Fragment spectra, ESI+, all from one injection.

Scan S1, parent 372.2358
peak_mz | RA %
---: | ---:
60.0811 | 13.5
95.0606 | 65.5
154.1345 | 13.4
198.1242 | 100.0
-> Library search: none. Ranked ion formulas (unconfirmed): C15H30N7O4+ 0.12. Small ions: 154.1345 C8H16N3+, 95.0606 C5H7N2+, 60.0811 C3H10N+. tR 73 s.

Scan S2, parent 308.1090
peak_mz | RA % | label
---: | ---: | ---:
56.0499 | 5.4 | C3H6N+
57.0452 | 11.5 | C2H5N2+
68.0497 | 38.5 | C4H6N+
70.0291 | 4.4 | C3H4NO+
70.0654 | 4.4 | C4H8N+
83.0605 | 6.8 | C4H7N2+
88.0396 | 45.7 | C3H6NO2+
98.9756 | 4.7 | 
100.0394 | 15.2 | C4H6NO2+
114.0545 | 3.2 | C5H8NO2+
128.0580 | 3.9 | 
129.0661 | 22.4 | C5H9N2O2+
134.0444 | 3.2 | C4H8NO4+
145.0608 | 18.7 | C5H9N2O3+
146.0450 | 4.6 | C5H8NO4+
175.0717 | 32.0 | C6H11N2O4+
221.0766 | 5.0 | C7H13N2O6+
267.0388 | 17.0 | 
272.0882 | 15.1 | C10H14N3O6+
290.0989 | 78.8 | C10H16N3O7+
308.1088 | 100.0 | C10H18N3O8+ precursor
-> [M+H]+ of C10H17N3O8; best candidate, uncertain: Aspergillomarasmine A, NC(CNC(CNC(CC(=O)O)C(=O)O)C(=O)O)C(=O)O. Estimated probability 0.56. tR 79 s.
Possible structures for C10H17N3O8 [M+H]+ (probability): Aspergillomarasmine A, NC(CNC(CNC(CC(=O)O)C(=O)O)C(=O)O)C(=O)O 56% | something else 44%

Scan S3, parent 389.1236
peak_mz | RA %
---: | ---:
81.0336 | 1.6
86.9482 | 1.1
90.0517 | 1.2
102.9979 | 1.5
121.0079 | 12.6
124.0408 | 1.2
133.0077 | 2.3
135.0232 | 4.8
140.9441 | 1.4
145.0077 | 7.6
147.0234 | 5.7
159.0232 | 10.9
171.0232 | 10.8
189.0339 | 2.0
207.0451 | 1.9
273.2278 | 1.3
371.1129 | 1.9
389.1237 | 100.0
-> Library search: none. No formula scored well. Mass differences fit H2O to 371.1129. Small ions: 81.0336 C5H5O+. tR 82 s.

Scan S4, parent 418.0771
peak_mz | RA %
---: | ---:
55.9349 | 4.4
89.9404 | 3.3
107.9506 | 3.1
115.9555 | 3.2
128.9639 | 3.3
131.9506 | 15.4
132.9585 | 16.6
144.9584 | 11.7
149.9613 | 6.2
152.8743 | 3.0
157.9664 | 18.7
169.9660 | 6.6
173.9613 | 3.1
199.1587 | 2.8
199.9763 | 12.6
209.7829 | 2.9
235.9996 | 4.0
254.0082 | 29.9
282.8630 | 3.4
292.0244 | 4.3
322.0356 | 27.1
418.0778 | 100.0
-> Likely inorganic or metal-containing ion. Estimated probability 0.65. tR 83 s.

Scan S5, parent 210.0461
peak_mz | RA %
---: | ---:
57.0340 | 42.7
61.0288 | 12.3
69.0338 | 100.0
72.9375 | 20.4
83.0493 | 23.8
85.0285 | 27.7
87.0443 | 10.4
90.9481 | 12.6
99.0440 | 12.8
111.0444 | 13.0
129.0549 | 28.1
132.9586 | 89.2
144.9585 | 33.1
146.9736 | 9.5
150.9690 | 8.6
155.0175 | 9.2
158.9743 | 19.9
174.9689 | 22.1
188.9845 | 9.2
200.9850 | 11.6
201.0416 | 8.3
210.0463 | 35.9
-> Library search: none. No formula scored well. tR 86 s.

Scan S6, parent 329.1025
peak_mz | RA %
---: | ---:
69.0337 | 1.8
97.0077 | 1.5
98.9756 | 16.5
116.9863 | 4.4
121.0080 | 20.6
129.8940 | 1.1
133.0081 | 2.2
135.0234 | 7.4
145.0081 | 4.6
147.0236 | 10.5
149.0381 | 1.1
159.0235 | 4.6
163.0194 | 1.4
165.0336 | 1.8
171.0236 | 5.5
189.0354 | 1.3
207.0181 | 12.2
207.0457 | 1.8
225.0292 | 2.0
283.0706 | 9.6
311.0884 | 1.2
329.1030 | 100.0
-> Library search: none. No formula scored well. Small ions: 69.0337 C4H5O+. tR 87 s.

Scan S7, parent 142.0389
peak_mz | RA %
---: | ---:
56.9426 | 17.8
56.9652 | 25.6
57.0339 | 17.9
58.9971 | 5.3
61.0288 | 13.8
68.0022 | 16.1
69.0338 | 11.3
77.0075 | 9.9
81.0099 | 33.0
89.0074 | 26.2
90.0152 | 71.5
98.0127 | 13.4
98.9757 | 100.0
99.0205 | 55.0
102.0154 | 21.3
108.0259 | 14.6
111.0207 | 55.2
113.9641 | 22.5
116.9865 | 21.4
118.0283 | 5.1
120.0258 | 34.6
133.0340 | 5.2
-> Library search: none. No formula scored well. Small ions: 69.0338 C4H5O+, 61.0288 C2H5O2+. tR 87 s.

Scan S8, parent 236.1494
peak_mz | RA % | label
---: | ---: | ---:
51.0599 | 1.3 | 
57.0340 | 7.2 | C3H5O+
58.0657 | 12.2 | C3H8N+
59.0734 | 8.0 | 
75.0442 | 2.9 | C3H7O2+
75.8856 | 1.6 | 
84.0447 | 11.2 | C4H6NO+
112.0399 | 2.0 | C5H6NO2+
126.0554 | 9.7 | C6H8NO2+
169.0730 | 1.9 | 
200.0555 | 3.5 | 
218.0672 | 3.6 | 
236.1498 | 100.0 | C10H22NO5+ precursor
-> The ion is C10H22NO5+. A better scan would help confirm this. Estimated probability 0.98. tR 91 s.
Possible structures for C10H22NO5 [M]+ (probability): COC1OC(C[N+](C)(C)C)C(O)C(O)C1O 14% | COC1OC(CO)C(O)C(O)C1[N+](C)(C)C 11% | C[N+](C)(C)CC(O)CC(=O)OCC(O)CO (in silico) 4% | something else 71%

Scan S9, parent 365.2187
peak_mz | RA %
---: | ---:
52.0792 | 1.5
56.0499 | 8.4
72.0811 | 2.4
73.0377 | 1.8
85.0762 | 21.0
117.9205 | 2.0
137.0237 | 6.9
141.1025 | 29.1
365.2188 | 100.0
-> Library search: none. Ranked ion formulas (unconfirmed): C18H29N4O4+ 0.75. If right, neutral C18H28N4O4, [M+H]+. If C18H29N4O4+: fragment formulas: 141.1025 C7H13N2O+, 137.0237 C7H5O3+, 85.0762 C4H9N2+, 72.0811 C4H10N+, 56.0499 C3H6N+. tR 169 s.

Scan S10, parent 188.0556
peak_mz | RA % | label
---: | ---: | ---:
53.0027 | 23.2 | C3HO+
71.0131 | 5.7 | C3H3O2+
84.9542 | 5.3 | 
90.0552 | 6.3 | C3H8NO2+
96.1297 | 4.8 | 
99.0079 | 91.2 | C4H3O3+
103.0687 | 5.2 | 
108.9174 | 6.3 | 
142.0504 | 100.0 | C6H8NO3+
157.1081 | 5.4 | 
-> [M+H]+ of C7H9NO5; best candidate, uncertain: 3-{[(1S)-1-carboxyethyl]carbamoyl}prop-2-enoic acid, CC(NC(=O)C=CC(=O)O)C(=O)O. Estimated probability 0.69. tR 300 s.
Possible structures for C7H9NO5 [M+H]+ (probability): 3-{[(1S)-1-carboxyethyl]carbamoyl}prop-2-enoic acid, CC(NC(=O)C=CC(=O)O)C(=O)O 69% | something else 31%

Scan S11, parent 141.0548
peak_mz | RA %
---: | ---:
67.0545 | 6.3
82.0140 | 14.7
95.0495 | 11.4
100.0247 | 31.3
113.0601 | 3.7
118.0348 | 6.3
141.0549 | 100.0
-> Best ion formula, uncertain: C7H9O3+. tR 417 s.

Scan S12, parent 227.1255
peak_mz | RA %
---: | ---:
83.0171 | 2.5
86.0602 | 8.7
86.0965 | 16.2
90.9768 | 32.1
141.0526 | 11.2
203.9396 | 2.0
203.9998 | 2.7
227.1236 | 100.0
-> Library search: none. No formula scored well. Small ions: 86.0965 C5H12N+. tR 441 s.

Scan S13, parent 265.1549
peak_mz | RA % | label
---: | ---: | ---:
55.0547 | 11.3 | C4H7+
72.0810 | 100.0 | C4H10N+
120.0810 | 10.0 | C8H10N+
166.0867 | 15.0 | C9H12NO2+
265.1552 | 11.5 | C14H21N2O3+ precursor
-> Likely Valylphenylalanine, CC(C)C(N)C(=O)NC(Cc1ccccc1)C(=O)O or a close isomer (C14H20N2O3, [M+H]+). Estimated probability 0.77. tR 678 s.
Possible structures for C14H20N2O3 [M+H]+ (probability): Valylphenylalanine, CC(C)C(N)C(=O)NC(Cc1ccccc1)C(=O)O 77% | something else 23%

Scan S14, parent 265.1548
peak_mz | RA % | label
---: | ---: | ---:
103.0546 | 11.7 | C8H7+
120.0810 | 100.0 | C8H10N+
265.1549 | 14.7 | C14H21N2O3+ precursor
-> Likely Phenylalanylvaline, CC(C)C(NC(=O)C(N)Cc1ccccc1)C(=O)O or a close isomer (C14H20N2O3, [M+H]+). Estimated probability 0.79. tR 750 s.
Possible structures for C14H20N2O3 [M+H]+ (probability): Phenylalanylvaline, CC(C)C(NC(=O)C(N)Cc1ccccc1)C(=O)O 79% | something else 21%

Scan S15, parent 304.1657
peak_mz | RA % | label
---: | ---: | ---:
72.0810 | 6.6 | C4H10N+
98.0602 | 5.7 | C5H8NO+
130.0653 | 18.2 | C9H8N+
132.0811 | 34.6 | C9H10N+
142.0652 | 6.4 | C10H8N+
144.0811 | 23.2 | C10H10N+
159.0919 | 51.9 | C10H11N2+
160.0762 | 4.4 | C10H10NO+
170.0601 | 6.7 | C11H8NO+
287.1394 | 100.0 | C16H19N2O3+
304.1664 | 14.1 | C16H22N3O3+ precursor
-> Likely tryptophylvaline, CC(C)C(NC(=O)C(N)Cc1c[nH]c2ccccc12)C(=O)O or a close isomer (C16H21N3O3, [M+H]+). Likely class: Carboxylic acids and derivatives. Estimated probability 0.74. tR 773 s.
Possible structures for C16H21N3O3 [M+H]+ (probability): tryptophylvaline, CC(C)C(NC(=O)C(N)Cc1c[nH]c2ccccc12)C(=O)O 74% | something else 26%

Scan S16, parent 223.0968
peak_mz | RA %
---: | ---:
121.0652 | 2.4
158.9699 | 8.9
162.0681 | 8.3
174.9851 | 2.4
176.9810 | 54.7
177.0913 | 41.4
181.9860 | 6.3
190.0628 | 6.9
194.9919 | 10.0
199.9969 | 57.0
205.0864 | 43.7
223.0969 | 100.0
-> C12H15O4+; most likely C12H14O4 as [M+H]+. No structure assigned. tR 904 s.

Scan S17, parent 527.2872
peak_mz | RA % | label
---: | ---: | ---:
55.0547 | 11.3 | C4H7+
72.0810 | 88.1 | C4H10N+
120.0810 | 100.0 | C8H10N+
136.0757 | 11.9 | C8H10NO+
219.1494 | 13.2 | C13H19N2O+
247.1444 | 41.6 | C14H19N2O2+
265.1546 | 9.0 | C14H21N2O3+
281.1502 | 40.3 | C14H21N2O4+
346.2133 | 20.5 | C19H28N3O3+
527.2877 | 68.5 | C28H39N4O6+ precursor
-> [M+H]+ of C28H38N4O6; a weak lead is Val-Phe-Val-Tyr, CC(C)C(N)C(=O)NC(Cc1ccccc1)C(=O)NC(C(=O)NC(Cc1ccc(O)cc1)C(=O)O)C(C)C or something close to it. Estimated probability 0.53. tR 929 s.
Possible structures for C28H38N4O6 [M+H]+ (probability): Bilaid B, CC(C)C(NC(=O)C(N)Cc1ccccc1)C(=O)NC(C(=O)NC(Cc1ccc(O)cc1)C(=O)O)C(C)C 30% | Val-Phe-Val-Tyr, CC(C)C(N)C(=O)NC(Cc1ccccc1)C(=O)NC(C(=O)NC(Cc1ccc(O)cc1)C(=O)O)C(C)C 10% | something else 60%

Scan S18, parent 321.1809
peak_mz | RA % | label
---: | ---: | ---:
55.0547 | 7.1 | C4H7+
72.0810 | 71.5 | C4H10N+
120.0811 | 100.0 | C8H10N+
132.1022 | 83.7 | C6H14NO2+
162.0916 | 28.1 | C10H12NO+
190.0867 | 10.4 | C11H12NO2+
-> [M+H]+ of C17H24N2O4; a weak lead is COC(=O)C(NC(=O)C(Cc1ccccc1)NC(C)=O)C(C)C or something close to it. Estimated probability 0.57. tR 980 s.
Possible structures for C17H24N2O4 [M+H]+ (probability): COC(=O)C(NC(=O)C(Cc1ccccc1)NC(C)=O)C(C)C 57% | something else 43%

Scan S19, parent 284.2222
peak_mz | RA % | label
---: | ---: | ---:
56.0499 | 5.6 | C3H6N+
57.0704 | 21.0 | C4H9+
67.0546 | 4.0 | C5H7+
84.0811 | 29.9 | C5H10N+
85.0651 | 3.1 | C5H9O+
86.0829 | 2.4 | 
102.0915 | 28.5 | C5H12NO+
128.0707 | 4.8 | C6H10NO2+
181.8955 | 2.5 | 
266.2121 | 18.0 | C16H28NO2+
273.9491 | 3.0 | 
284.2227 | 100.0 | C16H30NO3+ precursor
-> [M+H]+ of C16H29NO3; best candidate, uncertain: Scalusamide C, CCCCCCCC(=O)C(C)C(=O)N1CCCC1CO. Likely class: Pyrrolidines. Estimated probability 0.64. tR 1034 s.
Possible structures for C16H29NO3 [M+H]+ (probability): Scalusamide C, CCCCCCCC(=O)C(C)C(=O)N1CCCC1CO 64% | something else 36%

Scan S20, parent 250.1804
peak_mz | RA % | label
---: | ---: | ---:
55.0547 | 20.0 | C4H7+
67.0545 | 3.2 | C5H7+
69.0701 | 3.4 | C5H9+
70.0654 | 53.6 | C4H8N+
79.0545 | 6.8 | C6H7+
81.0701 | 14.1 | C6H9+
96.0446 | 69.2 | C5H6NO+
97.1013 | 9.8 | C7H13+
125.0963 | 10.3 | C8H13O+
232.1701 | 6.6 | C15H22NO+
250.1806 | 100.0 | C15H24NO2+ precursor
-> [M+H]+ of C15H23NO2; best candidate, uncertain: 1-(2,3-dihydro-1H-pyrrol-1-yl)-2-methyldec-8-ene-1,3-dione, CC=CCCCCC(=O)C(C)C(=O)N1C=CCC1. Estimated probability 0.50. tR 1052 s.
Possible structures for C15H23NO2 [M+H]+ (probability): 1-(2,3-dihydro-1H-pyrrol-1-yl)-2-methyldec-8-ene-1,3-dione, CC=CCCCCC(=O)C(C)C(=O)N1C=CCC1 50% | something else 50%

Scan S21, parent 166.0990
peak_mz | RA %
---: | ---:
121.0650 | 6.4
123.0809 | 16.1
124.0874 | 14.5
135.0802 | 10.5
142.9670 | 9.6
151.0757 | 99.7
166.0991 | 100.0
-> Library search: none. No formula scored well. Mass differences fit C2H2O to 124.0874. Small ions: 151.0757 C9H11O2+, 124.0874 C6H10N3+, 123.0809 C8H11O+, 121.0650 C8H9O+. tR 1072 s.

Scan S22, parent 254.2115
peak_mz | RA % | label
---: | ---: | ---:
70.0653 | 15.7 | C4H8N+
126.0916 | 100.0 | C7H12NO+
254.2117 | 84.7 | C15H28NO2+ precursor
-> Best ion formula, uncertain: C15H28NO2+. Estimated probability 0.88. tR 1105 s.

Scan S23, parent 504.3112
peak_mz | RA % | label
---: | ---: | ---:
69.0233 | 4.9 | 
70.8998 | 5.0 | 
93.0702 | 7.0 | C7H9+
95.0858 | 24.8 | C7H11+
107.0492 | 26.0 | C7H7O+
119.0859 | 5.9 | C9H11+
191.0704 | 6.8 | C11H11O3+
193.0911 | 6.3 | 
255.2111 | 9.2 | C19H27+
269.2266 | 6.0 | C20H29+
292.7050 | 5.2 | 
297.2213 | 60.0 | C21H29O+
348.1774 | 5.8 | 
431.2375 | 5.7 | 
487.2892 | 20.6 | 
504.3127 | 100.0 | C32H42NO4+ precursor
-> Best ion formula, uncertain: C32H42NO4+. Estimated probability 0.65. tR 1182 s.

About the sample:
Species: Camellia sinensis
MS platform: Thermo Q-Exactive Focus
Material: dark tea leaves
Data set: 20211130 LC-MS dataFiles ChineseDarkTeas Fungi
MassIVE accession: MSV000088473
